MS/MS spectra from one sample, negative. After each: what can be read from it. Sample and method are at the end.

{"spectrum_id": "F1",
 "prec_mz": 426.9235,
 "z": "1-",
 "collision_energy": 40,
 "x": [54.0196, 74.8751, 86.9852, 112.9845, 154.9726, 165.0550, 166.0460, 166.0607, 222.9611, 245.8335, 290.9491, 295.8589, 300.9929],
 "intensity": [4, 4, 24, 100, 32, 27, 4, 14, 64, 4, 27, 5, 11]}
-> Likely inorganic or metal-containing ion. Confidence 0.80. Eluted at 10.9 min.

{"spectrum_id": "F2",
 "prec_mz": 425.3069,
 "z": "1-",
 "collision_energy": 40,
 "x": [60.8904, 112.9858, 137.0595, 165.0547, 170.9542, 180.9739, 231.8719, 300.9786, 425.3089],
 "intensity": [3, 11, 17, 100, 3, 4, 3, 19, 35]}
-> Ion C28H41O3-, likely [M-H]- of C28H42O3; structure open. Likely class: Prenol lipids. A better scan would help confirm this. Confidence 0.87. Eluted at 10.9 min.
Peak formulas, by exact mass: 137.0595 C8H9O2-; 165.0547 C9H9O3-
Ranked candidates for C28H42O3 [M-H]-: CC(C)=CCCC(C)=CCCC(C)=CCCC1(C)CCc2c(C)c(C)c(O)c(O)c2O1: 8%; CC(C)=CCCC(C)=CCCC(C)=CCCC1(C)CCc2c(CO)c(O)cc(C)c2O1: 6%; CC(C)=CCCC(C)=CCCC(C)=CCCC1(C)CCc2cc(O)c(CO)c(C)c2O1: 5%; CC(C)=CCCC(C)=CCCC(C)=CCCC1(C)CC(O)c2cc(O)c(C)c(C)c2O1: 4%; not listed: 77%

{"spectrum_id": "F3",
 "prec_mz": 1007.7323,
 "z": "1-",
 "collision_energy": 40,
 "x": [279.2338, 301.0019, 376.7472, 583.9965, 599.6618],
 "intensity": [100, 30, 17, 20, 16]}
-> Ion formula probably C58H104O11P-. Eluted at 10.9 min.

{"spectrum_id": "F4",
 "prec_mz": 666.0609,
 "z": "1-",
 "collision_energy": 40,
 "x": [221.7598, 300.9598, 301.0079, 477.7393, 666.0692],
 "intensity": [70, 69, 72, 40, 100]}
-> Likely inorganic or metal-containing ion. Confidence 0.65. Eluted at 10.9 min.

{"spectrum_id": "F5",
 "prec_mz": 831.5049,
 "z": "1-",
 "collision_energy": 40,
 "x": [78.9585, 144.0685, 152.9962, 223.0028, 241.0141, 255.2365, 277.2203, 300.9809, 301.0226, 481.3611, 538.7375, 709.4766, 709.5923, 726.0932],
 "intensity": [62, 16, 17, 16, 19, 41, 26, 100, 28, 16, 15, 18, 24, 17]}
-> Ion formula C43H76O13P-; adduct and structure open. A better scan would help confirm this. Eluted at 10.9 min.

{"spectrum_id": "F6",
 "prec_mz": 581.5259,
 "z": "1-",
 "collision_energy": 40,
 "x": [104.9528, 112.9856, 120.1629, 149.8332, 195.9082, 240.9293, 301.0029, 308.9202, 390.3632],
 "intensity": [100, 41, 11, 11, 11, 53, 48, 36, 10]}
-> Likely inorganic or metal-containing ion. Confidence 0.80. The spectrum may be mixed. Eluted at 10.9 min.

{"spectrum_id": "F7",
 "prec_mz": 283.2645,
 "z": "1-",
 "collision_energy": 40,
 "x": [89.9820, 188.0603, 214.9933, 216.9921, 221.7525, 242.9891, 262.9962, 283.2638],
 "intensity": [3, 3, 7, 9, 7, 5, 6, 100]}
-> Ion formula probably C18H35O2-. Eluted at 10.9 min.

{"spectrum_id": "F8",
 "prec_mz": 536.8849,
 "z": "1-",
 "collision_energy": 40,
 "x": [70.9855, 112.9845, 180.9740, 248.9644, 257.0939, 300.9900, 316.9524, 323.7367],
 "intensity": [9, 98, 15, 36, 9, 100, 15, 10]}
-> Likely inorganic or metal-containing ion. Confidence 0.80. Eluted at 10.9 min.

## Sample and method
Species: Triticum aestivum
Instrument: Thermo Q Exactive HF-X Orbitrap
Preparation in this study: Grains (100 mg) ground in liquid nitrogen, extracted with 80% methanol, diluted to 53% methanol. Hypersil Gold C18 column, 12-min gradient, Q Exactive HF-X, positive and negative polarity.
Material: grain
Method: negative polarity, C18
Extract: 80% methanol
Strain: Zhoumai 22
Run details: sample source: wheat grains
Dataset: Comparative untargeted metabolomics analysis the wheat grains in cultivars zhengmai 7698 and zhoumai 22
